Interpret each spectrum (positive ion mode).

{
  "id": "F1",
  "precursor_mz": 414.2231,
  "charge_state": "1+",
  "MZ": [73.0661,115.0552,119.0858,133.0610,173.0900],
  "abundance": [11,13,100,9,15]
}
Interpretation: By mass alone: 119.0858 C9H11+, 115.0552 C9H7+. Formula: undetermined. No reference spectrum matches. tR 2.8 min.

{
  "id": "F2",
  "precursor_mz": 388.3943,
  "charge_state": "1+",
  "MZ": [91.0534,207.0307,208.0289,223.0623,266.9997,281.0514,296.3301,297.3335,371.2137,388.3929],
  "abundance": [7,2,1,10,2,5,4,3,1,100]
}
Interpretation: The ion is C27H50N+. A better scan would help confirm this. tR 3.3 min.

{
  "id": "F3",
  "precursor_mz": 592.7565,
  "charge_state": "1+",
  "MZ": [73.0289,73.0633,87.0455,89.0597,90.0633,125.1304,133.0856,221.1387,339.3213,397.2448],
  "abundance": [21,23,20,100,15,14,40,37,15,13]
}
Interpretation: By mass alone: 89.0597 C4H9O2+, 73.0289 C3H5O2+. Formula: undetermined. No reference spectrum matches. tR 4.3 min.

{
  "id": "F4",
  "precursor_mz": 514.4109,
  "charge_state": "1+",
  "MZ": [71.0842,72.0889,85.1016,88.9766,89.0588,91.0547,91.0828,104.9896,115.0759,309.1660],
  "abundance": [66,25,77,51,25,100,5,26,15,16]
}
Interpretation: By mass alone: 115.0759 C6H11O2+, 91.0547 C7H7+, 89.0588 C4H9O2+, 85.1016 C6H13+. Formula: undetermined. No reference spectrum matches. tR 4.3 min.

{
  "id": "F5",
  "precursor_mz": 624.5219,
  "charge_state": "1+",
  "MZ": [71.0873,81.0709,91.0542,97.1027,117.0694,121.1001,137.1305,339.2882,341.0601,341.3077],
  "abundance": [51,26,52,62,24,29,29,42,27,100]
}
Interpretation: By mass alone: 117.0694 C9H9+, 91.0542 C7H7+, 81.0709 C6H9+. Formula: undetermined. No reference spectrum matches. tR 5.7 min.

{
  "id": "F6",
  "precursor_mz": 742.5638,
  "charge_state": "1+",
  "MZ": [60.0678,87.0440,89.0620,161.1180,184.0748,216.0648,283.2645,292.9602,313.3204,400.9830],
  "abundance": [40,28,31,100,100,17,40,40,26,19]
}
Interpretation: By mass alone: 161.1180 C8H17O3+, 87.0440 C4H7O2+. Formula: undetermined. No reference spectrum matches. tR 6.1 min.

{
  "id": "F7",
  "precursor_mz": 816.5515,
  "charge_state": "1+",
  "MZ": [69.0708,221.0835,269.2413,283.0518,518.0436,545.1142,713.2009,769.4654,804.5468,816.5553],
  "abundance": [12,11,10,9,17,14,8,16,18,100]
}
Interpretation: Best ion formula, uncertain: C45H80NNaO8P+. This ion alone may not settle the call. tR 6.2 min.

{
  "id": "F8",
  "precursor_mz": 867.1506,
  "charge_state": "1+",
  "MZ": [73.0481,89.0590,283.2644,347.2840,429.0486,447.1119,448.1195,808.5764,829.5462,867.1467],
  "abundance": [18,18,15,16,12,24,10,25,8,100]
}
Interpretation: By mass alone: 89.0590 C4H9O2+. Formula: undetermined. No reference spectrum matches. tR 6.2 min.

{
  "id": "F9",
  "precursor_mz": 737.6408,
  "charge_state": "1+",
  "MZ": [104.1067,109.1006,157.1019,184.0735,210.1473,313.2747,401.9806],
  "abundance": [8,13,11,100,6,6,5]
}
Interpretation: By mass alone: 157.1019 C12H13+, 109.1006 C8H13+, 104.1067 C5H14NO+. Formula: undetermined. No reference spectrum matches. tR 6.3 min.

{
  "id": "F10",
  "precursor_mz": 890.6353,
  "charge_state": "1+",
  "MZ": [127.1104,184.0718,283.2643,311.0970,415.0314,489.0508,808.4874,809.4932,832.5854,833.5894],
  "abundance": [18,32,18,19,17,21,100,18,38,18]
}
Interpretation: Best ion formula, uncertain: C51H89NO9P+. tR 6.3 min.

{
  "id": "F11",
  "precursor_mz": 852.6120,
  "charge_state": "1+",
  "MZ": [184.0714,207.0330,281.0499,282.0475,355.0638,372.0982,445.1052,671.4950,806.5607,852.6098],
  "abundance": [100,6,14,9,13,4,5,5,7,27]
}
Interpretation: Best ion formula, uncertain: C48H87NO9P+. A better scan would help confirm this. tR 6.3 min.

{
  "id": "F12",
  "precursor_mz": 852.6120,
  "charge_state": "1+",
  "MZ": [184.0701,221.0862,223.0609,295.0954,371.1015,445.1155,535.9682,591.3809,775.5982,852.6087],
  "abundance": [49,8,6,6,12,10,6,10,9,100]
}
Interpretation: Best ion formula, uncertain: C48H87NO9P+. A better scan would help confirm this. tR 6.3 min.

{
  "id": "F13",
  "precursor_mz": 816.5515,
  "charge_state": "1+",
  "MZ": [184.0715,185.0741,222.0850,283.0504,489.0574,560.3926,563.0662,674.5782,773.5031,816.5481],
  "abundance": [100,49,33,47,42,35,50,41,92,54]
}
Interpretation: Formula: undetermined. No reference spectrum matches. tR 6.8 min.

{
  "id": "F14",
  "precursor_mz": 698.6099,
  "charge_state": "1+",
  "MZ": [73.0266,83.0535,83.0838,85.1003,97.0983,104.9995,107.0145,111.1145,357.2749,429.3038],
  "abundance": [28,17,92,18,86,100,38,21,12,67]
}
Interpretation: By mass alone: 85.1003 C6H13+. Formula: undetermined. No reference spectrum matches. tR 10.0 min.

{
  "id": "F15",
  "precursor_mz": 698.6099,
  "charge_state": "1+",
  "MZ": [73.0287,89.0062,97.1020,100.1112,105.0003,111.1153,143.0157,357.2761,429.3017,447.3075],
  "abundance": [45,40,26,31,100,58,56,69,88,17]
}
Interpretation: By mass alone: 100.1112 C6H14N+, 97.1020 C7H13+, 73.0287 C3H5O2+. Formula: undetermined. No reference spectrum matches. tR 12.4 min.

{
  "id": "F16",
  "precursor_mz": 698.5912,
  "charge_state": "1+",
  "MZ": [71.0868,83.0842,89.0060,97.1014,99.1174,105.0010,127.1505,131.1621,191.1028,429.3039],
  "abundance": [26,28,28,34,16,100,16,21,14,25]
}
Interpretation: By mass alone: 99.1174 C7H15+, 97.1014 C7H13+. Formula: undetermined. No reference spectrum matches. tR 13.3 min.

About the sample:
Acquired on: 6560 Q-TOF LC/MS
Study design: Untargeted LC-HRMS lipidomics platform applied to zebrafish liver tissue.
Sample metadata: run type: pooled QC
Title: Lipidomics of zebrafish liver tissues
